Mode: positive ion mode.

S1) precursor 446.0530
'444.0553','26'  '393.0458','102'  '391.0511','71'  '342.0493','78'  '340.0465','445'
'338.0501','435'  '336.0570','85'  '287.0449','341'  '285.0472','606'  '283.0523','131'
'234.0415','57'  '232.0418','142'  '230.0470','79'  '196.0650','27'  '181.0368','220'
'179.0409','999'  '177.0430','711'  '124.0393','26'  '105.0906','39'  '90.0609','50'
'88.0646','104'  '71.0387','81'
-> Candidate ion formulas, none certain: C12H20N3O11S2+ (score 0.09, explains 90%). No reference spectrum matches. RT 20 s.

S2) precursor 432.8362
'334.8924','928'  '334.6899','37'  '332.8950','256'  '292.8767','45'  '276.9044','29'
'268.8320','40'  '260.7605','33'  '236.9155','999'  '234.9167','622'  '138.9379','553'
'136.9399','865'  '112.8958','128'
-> Likely inorganic or metal-containing ion. RT 24 s.

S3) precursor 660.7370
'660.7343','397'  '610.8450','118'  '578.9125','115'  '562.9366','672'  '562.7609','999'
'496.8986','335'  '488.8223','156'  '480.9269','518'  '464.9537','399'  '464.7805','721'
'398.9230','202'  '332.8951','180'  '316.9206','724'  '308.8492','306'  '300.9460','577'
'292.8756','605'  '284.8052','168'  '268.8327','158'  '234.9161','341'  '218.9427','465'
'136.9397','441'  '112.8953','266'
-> Likely inorganic or metal-containing ion. RT 26 s.

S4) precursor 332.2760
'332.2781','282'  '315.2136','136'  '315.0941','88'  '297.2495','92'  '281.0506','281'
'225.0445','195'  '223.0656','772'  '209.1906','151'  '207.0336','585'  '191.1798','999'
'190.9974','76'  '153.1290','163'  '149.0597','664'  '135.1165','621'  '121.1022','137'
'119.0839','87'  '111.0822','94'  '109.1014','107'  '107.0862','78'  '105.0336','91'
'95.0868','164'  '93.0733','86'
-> By mass alone: 121.1022 C9H13+, 109.1014 C8H13+, 107.0862 C8H11+, 95.0868 C7H11+. No confident formula. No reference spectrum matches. RT 56 s.

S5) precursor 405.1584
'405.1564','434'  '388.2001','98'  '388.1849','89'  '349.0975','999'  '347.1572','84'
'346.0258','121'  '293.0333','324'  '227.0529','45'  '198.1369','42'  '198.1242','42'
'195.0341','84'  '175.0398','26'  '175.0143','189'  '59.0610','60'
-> Neutral losses: C4H8 to 349.0975. By mass alone: 59.0610 C2H7N2+. Candidate ion formulas, none certain: C19H25N4O4S+ (score 0.21, explains 79%). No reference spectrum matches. RT 59 s.

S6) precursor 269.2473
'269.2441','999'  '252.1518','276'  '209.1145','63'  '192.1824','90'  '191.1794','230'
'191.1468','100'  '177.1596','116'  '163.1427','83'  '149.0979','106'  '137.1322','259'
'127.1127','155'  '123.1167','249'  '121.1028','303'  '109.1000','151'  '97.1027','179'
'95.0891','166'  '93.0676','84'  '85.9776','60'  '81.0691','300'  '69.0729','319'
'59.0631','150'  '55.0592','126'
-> By mass alone: 137.1322 C10H17+, 127.1127 C8H15O+, 123.1167 C9H15+. No confident formula. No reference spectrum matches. RT 69 s.

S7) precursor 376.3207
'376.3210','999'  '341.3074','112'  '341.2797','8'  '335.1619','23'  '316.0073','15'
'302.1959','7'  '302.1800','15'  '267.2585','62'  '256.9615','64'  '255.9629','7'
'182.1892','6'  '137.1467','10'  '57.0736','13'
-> Tentative composition C24H42NO2+. RT 120 s.

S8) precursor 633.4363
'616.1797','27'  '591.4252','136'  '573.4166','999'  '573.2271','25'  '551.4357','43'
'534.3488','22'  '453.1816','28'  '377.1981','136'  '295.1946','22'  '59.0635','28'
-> Neutral losses: C2H2O to 591.4252, C2H4O2 to 573.4166. No confident formula. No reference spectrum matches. RT 142 s.

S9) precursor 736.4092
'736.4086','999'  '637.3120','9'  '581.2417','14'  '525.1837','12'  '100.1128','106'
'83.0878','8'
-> By mass alone: 100.1128 C6H14N+. Candidate ion formulas, none certain: C35H62NO15+ (score 0.17, explains 88%). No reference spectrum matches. RT 160 s.

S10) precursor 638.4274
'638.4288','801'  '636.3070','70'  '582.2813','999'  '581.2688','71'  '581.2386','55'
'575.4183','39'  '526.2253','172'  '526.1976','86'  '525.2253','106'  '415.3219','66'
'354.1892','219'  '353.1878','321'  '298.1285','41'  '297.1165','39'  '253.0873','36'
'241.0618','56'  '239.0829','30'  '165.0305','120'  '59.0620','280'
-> Tentative composition C35H60NO9+. This scan alone may not settle the call. RT 206 s.

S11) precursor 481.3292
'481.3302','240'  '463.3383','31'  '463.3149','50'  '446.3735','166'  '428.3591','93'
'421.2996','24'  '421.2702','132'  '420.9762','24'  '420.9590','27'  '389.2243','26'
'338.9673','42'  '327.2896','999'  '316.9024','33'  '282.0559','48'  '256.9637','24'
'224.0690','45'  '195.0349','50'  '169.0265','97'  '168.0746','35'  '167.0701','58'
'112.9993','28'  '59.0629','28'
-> Candidate ion formulas, none certain: C24H50O7P+ (score 0.86, explains 51%). If right, neutral C24H49O7P, [M+H]+. If C24H50O7P+: fragments: 421.2702 C21H42O6P+, 327.2896 C20H39O3+, 169.0265 C4H10O5P+, 167.0701 C9H11O3+. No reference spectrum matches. RT 232 s.

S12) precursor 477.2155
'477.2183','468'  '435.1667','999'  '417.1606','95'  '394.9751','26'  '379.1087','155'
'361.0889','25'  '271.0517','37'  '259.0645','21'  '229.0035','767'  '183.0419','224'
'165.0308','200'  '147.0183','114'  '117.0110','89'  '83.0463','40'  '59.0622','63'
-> Tentative composition C22H39O7P2+. RT 239 s.

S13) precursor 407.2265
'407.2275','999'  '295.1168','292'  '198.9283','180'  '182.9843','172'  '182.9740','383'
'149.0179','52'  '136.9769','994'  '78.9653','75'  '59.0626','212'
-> Tentative composition C20H39O4S2+. This scan alone may not settle the call. RT 247 s.

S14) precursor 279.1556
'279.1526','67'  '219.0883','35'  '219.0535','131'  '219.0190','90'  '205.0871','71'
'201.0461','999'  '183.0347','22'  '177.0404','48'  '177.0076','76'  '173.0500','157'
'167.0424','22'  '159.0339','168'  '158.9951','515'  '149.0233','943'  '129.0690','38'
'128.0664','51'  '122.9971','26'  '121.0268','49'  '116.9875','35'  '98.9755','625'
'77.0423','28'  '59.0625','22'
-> Likely calcium adduct ion: CaC10H27N2O4+. RT 305 s.

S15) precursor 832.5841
'832.5740','999'  '788.4975','29'  '774.5597','245' [C46H79O7P+•]  '773.5539','11' [C46H78O7P+ (C2H5NO lost)]  '772.5417','30' [C46H77O7P+•]
'732.4667','15'  '731.5236','9'  '728.4675','9'  '687.4869','66'  '676.4484','18'
'649.5084','15'  '647.4540','21'  '647.4303','24'  '607.4171','22' [C35H60O6P+]  '604.2662','10'
'563.3698','12' [C29H56O8P+]  '550.3593','16'  '550.3359','8'  '424.2025','12' [C25H31NO3P+]  '219.1740','66' [C15H23O+]
'203.1419','10'  '184.0739','131' [C5H15NO4P+]
-> Tentative composition C48H83NO8P+. RT 342 s.

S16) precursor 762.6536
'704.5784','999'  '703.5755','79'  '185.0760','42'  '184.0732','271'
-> Tentative composition C43H90N2O6P+. What was isolated is the M+1 isotope of that ion. RT 357 s.

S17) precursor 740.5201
'599.5034','999' [C39H67O4+]  '184.0736','137' [C5H15NO4P+]
-> Tentative composition C41H75NO8P+. Class: Glycerophospholipids. RT 369 s.

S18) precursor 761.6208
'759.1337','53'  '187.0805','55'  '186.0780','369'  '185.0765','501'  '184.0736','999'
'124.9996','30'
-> Probably PC O-35:1, C43H86NO7P, as [M+H]+. What was isolated is the M+1 isotope of that ion. RT 382 s.

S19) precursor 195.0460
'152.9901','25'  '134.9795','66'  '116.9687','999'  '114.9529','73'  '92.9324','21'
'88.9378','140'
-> Likely inorganic or metal-containing ion. RT 458 s.

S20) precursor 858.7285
'800.6651','999'  '799.6633','68' [C47H92O7P+ (C3H9N lost)]  '195.0359','91'  '185.0763','23'  '184.0735','149' [C5H15NO4P+]
-> Tentative composition C50H101NO7P+. RT 459 s.

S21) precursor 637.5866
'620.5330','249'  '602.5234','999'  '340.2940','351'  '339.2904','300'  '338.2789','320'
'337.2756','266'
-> Tentative composition C39H77N2O4+. RT 465 s.

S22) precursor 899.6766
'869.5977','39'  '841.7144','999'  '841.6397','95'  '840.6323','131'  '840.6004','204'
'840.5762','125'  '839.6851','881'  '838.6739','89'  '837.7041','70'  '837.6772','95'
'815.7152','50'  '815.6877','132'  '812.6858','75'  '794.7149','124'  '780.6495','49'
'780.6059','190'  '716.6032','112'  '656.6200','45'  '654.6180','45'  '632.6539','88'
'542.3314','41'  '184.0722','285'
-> Tentative composition C52H94NNaO7P+. What was isolated is the M+1 isotope of that ion. RT 505 s.

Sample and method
Organism or sample type: Homo sapiens
Study design: Fasted plasma from bipolar disorder patients and healthy controls was profiled by lipidomics after a 7-day diet journaling period. The aim is to find differences in lipid concentrations between bipolar and control subjects while correcting for diet, age, gender and medication.
Method: positive mode QTOF
Material: fasted plasma
Clinical group: healthy control
Title: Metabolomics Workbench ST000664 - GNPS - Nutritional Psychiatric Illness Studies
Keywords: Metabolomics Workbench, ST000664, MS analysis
